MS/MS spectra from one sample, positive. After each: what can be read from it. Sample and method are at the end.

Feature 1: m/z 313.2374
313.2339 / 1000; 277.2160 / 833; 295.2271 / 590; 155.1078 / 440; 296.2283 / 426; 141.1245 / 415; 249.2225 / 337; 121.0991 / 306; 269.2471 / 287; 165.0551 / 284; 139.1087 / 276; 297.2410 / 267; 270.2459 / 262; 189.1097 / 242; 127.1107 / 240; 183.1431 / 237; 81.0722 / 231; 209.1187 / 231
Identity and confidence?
Precursor loses H2O to 295.2271, 2 H2O to 277.2160, CO2 to 269.2471. RT 6.4 min.

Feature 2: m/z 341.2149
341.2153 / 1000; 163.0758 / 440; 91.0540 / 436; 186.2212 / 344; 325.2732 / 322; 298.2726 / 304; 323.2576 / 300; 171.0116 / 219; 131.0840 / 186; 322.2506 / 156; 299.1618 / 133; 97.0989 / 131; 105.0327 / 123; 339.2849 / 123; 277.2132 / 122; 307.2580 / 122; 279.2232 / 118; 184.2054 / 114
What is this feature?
By mass alone: 91.0540 C7H7+. Often a marker: 91.0540 (benzyl or tropylium); isomers are possible. RT 6.4 min.

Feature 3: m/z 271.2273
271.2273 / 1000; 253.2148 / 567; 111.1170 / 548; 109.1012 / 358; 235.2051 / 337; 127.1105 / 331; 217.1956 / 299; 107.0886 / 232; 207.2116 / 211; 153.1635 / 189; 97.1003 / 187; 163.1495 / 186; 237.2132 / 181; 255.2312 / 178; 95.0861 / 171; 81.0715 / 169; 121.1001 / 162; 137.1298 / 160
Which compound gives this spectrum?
The ion is C16H31O3+. RT 6.3 min.

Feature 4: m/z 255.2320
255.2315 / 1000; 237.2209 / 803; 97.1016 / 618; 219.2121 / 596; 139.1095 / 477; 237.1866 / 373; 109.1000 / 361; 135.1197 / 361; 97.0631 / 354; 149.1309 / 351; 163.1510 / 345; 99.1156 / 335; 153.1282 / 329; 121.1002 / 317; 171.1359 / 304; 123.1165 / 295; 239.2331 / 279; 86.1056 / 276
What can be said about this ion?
The ion is C16H31O2+. Some main peaks are unassigned, so the spectrum may be mixed. RT 6.4 min.

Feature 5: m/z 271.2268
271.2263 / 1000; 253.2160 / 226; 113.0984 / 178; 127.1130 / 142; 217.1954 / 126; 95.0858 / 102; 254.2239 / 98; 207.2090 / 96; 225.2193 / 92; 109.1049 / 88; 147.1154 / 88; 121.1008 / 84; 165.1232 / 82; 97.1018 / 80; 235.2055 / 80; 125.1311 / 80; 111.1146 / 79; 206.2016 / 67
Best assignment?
The ion is C16H31O3+. This scan alone may not settle the call. RT 6.3 min.

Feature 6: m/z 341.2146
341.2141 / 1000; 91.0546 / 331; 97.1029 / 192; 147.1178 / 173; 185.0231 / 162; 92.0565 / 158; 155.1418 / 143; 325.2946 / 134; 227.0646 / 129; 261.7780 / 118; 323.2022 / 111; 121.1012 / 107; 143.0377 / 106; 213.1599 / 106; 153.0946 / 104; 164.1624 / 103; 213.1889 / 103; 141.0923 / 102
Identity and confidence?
Precursor loses H2O to 323.2022. By mass alone: 147.1178 C11H15+, 121.1012 C9H13+, 91.0546 C7H7+. Often a marker: 91.0546 (benzyl or tropylium); isomers are possible. RT 6.3 min.

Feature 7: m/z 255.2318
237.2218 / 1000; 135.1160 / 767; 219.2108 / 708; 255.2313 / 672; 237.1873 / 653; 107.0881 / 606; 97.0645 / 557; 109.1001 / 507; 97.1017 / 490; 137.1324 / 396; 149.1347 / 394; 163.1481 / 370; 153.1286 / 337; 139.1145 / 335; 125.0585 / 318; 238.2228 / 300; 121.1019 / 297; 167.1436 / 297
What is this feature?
The ion is C16H31O2+. RT 6.1 min.

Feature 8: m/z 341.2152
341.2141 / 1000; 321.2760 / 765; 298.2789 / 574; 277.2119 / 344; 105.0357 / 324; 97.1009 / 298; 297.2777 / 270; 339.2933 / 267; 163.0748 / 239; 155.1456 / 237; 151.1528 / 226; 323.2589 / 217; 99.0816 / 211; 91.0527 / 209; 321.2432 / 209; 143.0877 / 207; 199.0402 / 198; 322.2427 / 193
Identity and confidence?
By mass alone: 97.1009 C7H13+. RT 6.4 min.

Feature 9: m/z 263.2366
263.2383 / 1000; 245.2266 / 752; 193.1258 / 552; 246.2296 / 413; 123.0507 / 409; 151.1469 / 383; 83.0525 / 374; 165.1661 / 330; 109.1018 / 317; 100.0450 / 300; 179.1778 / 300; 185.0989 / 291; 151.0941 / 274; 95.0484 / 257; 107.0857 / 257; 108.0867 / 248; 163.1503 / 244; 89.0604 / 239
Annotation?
Ion formula probably C18H31O+. Some main peaks are unassigned, so the spectrum may be mixed. RT 6.4 min.

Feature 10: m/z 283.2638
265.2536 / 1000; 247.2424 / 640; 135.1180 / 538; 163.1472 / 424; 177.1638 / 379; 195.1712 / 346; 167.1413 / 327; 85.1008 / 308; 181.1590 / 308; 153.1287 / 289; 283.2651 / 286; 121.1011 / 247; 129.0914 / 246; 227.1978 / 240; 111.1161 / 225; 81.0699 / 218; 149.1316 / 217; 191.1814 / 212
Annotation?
Likely the lipid FA 18:1 (C18H34O2, [M+H]+). RT 6.7 min.
Peaks: 81.0699 C6H9+; 85.1008 C6H13+; 111.1161 C8H15+; 121.1011 C9H13+; 129.0914 C7H13O2+; 149.1316 C11H17+; 181.1590 C12H21O+; 247.2424 C18H31+ (2 H2O lost); 265.2536 C18H33O+ (H2O lost); 283.2651 C18H35O2+ precursor

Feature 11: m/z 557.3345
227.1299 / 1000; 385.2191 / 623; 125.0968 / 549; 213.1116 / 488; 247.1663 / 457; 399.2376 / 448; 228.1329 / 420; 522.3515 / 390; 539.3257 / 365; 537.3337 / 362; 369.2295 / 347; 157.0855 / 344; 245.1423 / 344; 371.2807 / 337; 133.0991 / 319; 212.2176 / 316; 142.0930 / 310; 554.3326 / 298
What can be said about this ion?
Precursor loses H2O to 539.3257. By mass alone: 125.0968 C8H13O+. Formula candidates: C30H45N4O6+ (69% of fragment height). RT 6.1 min.

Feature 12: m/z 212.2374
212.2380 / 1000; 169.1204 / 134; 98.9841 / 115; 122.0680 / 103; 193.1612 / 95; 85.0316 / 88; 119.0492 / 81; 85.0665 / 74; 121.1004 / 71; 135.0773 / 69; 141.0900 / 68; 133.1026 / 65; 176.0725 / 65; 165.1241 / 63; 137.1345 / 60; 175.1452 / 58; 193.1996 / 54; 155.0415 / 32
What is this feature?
Ion formula probably C14H30N+. May be an in-source fragment. RT 6.1 min.

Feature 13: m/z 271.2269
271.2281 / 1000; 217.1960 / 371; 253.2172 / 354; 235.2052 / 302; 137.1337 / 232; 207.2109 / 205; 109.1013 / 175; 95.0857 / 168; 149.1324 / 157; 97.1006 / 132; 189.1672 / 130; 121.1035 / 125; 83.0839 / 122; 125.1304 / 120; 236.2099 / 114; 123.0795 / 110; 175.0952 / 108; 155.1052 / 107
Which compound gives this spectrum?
Likely formula C16H30O3 ([M+H]+, ion C16H31O3+). RT 6.1 min.

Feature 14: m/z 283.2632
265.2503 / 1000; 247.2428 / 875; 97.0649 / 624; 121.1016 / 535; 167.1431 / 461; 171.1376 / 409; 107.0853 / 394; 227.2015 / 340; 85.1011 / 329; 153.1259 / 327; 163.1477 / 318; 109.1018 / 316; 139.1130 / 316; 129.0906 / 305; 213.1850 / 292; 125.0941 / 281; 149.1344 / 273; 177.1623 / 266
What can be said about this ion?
The ion is C18H35O2+. RT 6.8 min.
Peaks: 85.1011 C6H13+; 97.0649 C6H9O+; 107.0853 C8H11+; 109.1018 C8H13+; 121.1016 C9H13+; 129.0906 C7H13O2+; 167.1431 C11H19O+; 171.1376 C10H19O2+; 213.1850 C13H25O2+ (C5H10 lost); 227.2015 C14H27O2+ (C4H8 lost); 247.2428 C18H31+ (2 H2O lost)

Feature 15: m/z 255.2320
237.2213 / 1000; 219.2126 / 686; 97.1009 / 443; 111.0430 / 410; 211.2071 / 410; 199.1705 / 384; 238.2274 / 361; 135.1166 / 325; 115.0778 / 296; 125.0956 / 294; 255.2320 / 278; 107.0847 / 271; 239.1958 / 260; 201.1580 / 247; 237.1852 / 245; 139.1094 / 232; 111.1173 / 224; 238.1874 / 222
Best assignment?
The ion is C16H31O2+. Some main peaks are unassigned, so the spectrum may be mixed. RT 6.4 min.

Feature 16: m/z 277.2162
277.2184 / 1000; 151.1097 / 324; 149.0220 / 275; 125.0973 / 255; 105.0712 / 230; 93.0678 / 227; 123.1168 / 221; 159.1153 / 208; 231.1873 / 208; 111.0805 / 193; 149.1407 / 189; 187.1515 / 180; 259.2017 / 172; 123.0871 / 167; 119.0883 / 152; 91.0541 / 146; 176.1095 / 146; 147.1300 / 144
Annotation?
The ion is C18H29O2+. Some main peaks are unassigned, so the spectrum may be mixed. RT 6.4 min.

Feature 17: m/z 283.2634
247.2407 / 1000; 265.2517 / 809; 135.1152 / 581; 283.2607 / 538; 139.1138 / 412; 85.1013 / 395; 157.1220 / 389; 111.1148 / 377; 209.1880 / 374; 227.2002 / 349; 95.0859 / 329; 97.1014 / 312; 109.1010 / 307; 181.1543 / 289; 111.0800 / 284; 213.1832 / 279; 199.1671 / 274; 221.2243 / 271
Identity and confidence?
Precursor loses H2O to 265.2517, 2 H2O to 247.2407, C4H8 to 227.2002. By mass alone: 109.1010 C8H13+, 97.1014 C7H13+, 95.0859 C7H11+, 85.1013 C6H13+. RT 6.8 min.

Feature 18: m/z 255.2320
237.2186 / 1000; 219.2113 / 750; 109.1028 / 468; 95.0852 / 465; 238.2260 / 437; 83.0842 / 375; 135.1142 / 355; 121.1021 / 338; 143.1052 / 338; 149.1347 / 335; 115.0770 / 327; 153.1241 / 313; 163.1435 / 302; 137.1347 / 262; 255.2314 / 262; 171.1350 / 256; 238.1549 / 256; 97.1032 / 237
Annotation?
The ion is C16H31O2+. Some main peaks are unassigned, so the spectrum may be mixed. RT 6.2 min.

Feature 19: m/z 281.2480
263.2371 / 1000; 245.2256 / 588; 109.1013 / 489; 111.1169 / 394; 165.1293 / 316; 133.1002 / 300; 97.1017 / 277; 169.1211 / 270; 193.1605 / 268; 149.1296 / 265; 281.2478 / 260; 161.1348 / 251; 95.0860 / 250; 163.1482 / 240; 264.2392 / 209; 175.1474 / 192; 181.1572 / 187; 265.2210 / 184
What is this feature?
The ion is C18H33O2+. This scan alone may not settle the call. RT 6.3 min.

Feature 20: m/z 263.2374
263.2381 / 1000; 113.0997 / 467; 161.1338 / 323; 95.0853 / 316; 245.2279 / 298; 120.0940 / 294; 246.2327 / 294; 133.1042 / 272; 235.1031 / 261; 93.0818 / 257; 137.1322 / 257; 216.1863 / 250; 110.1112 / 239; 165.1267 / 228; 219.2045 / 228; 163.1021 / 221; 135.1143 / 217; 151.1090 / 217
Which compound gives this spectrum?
Ion formula probably C18H31O+. Some main peaks are unassigned, so the spectrum may be mixed. RT 6.4 min.

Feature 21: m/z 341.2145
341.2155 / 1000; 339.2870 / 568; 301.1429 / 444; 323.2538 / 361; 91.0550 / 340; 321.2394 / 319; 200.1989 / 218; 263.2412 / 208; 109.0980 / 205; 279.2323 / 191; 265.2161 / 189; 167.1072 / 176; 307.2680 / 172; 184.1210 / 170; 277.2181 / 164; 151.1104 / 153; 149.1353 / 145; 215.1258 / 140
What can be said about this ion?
By mass alone: 91.0550 C7H7+. Often a marker: 91.0550 (benzyl or tropylium); isomers are possible. RT 6.5 min.

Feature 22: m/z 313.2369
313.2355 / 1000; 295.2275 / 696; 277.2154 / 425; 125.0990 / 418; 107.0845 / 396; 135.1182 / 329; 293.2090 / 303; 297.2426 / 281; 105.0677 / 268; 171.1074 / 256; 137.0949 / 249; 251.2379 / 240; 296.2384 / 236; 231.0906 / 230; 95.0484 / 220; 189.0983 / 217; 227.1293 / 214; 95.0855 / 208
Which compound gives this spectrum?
The ion is C18H33O4+. RT 6.4 min.

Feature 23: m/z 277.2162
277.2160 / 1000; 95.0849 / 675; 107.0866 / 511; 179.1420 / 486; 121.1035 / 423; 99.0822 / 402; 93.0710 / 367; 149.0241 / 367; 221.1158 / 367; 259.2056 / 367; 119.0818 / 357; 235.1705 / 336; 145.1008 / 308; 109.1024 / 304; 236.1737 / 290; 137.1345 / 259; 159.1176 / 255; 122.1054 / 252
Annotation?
The ion is C18H29O2+. RT 6.4 min.

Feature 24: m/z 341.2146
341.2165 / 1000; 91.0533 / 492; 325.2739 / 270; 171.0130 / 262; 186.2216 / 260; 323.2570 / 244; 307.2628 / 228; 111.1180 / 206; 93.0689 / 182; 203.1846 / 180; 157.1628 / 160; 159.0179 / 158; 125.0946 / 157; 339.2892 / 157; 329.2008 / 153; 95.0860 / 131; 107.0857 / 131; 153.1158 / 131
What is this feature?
By mass alone: 107.0857 C8H11+, 95.0860 C7H11+. RT 6.3 min.

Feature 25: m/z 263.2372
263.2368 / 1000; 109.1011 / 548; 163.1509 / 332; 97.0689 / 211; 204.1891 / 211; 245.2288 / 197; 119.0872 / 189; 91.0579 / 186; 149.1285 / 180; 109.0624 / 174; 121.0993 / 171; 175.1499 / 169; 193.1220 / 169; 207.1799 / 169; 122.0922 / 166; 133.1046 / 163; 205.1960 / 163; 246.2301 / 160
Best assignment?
The ion is C18H31O+. Some main peaks are unassigned, so the spectrum may be mixed. RT 6.4 min.

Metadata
Listed for the study as a whole: Homo sapiens, environmental samples
MS platform: maXis
Preparation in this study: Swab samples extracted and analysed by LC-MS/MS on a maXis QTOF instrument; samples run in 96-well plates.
Material: house wall surface
Study: Amazon skin and environmental samples
